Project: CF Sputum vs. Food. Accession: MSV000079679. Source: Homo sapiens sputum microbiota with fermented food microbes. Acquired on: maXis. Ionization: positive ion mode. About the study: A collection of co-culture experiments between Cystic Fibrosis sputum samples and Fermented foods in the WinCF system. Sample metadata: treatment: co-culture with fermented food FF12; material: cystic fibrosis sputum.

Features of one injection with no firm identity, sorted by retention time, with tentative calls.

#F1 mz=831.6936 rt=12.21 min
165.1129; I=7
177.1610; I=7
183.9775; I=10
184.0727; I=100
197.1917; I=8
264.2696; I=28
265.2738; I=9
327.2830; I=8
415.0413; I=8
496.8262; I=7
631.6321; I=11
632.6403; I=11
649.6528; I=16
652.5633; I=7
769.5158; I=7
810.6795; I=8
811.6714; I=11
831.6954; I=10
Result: Tentatively the lipid SM 42:0;O4 (C47H97N2O8P, [M+H-H2O]+). Estimated probability 0.57.
Annotated peaks: 165.1129 C7H17O4+ | 264.2696 C18H34N+ | 652.5633 C36H79NO6P+ | 831.6954 C47H96N2O7P+ (precursor)

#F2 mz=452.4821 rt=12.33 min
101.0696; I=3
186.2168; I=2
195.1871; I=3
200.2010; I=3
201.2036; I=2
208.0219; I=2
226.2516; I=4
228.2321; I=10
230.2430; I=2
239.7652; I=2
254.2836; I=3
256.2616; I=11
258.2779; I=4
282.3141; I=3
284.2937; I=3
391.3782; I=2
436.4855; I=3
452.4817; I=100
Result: Tentative composition C30H62NO+. This scan alone may not settle the call.

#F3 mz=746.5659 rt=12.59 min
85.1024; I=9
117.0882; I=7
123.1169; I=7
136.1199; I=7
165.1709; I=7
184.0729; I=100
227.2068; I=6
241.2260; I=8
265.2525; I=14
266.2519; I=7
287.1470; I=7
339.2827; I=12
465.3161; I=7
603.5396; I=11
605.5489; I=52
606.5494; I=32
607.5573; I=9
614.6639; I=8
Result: Tentative composition C41H81NO8P+. Class: Glycerophospholipids. Estimated probability 0.81.
Annotated peaks: 123.1169 C9H15+ | 265.2525 C18H33O+ | 605.5489 C39H73O4+ | 606.5494 C38H72NO4+

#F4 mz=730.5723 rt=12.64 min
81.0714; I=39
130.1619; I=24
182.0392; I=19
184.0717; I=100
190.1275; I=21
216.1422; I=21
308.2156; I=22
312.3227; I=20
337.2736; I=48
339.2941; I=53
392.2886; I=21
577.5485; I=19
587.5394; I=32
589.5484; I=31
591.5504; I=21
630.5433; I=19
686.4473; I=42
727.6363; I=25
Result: Tentative composition C41H81NO7P+.

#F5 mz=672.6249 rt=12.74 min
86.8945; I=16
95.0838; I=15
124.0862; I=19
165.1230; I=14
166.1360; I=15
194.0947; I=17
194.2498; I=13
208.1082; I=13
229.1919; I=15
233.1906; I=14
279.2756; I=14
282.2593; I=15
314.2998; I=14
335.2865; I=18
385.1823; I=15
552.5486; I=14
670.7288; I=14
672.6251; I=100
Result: Ion formula C42H83NNaO3+; adduct and structure open. Another ion of the same compound would help confirm this.

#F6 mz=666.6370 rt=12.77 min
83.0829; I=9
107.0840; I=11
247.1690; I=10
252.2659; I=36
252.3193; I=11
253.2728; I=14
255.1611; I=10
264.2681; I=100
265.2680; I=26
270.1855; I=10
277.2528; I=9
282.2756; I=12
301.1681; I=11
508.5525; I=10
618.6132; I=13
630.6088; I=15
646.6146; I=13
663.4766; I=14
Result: Likely formula C42H83NO4 ([M+H]+, ion C42H84NO4+).

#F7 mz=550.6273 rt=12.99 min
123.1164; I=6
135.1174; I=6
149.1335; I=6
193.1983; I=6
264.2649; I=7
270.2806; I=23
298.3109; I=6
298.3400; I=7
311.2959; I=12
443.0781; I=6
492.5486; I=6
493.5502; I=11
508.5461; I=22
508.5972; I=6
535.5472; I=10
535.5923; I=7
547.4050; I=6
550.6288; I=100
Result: Tentative composition C38H80N+. This scan alone may not settle the call.

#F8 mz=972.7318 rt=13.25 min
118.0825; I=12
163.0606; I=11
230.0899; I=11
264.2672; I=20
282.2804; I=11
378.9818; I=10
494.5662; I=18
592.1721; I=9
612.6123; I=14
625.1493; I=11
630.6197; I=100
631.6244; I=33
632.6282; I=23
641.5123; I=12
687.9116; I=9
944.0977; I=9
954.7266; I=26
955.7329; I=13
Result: Probably Hex2Cer 42:2;O2, C54H101NO13, as [M+H]+. Estimated probability 0.74.
Annotated peaks: 163.0606 C6H11O5+ | 282.2804 C18H36NO+ | 494.5662 C34H72N+ | 630.6197 C42H80NO2+ | 954.7266 C54H100NO12+

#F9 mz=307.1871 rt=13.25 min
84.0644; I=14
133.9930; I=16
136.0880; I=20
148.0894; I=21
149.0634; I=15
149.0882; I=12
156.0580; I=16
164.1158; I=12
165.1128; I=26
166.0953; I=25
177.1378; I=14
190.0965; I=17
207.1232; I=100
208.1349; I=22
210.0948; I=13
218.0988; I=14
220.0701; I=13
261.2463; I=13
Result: No confident match or formula.
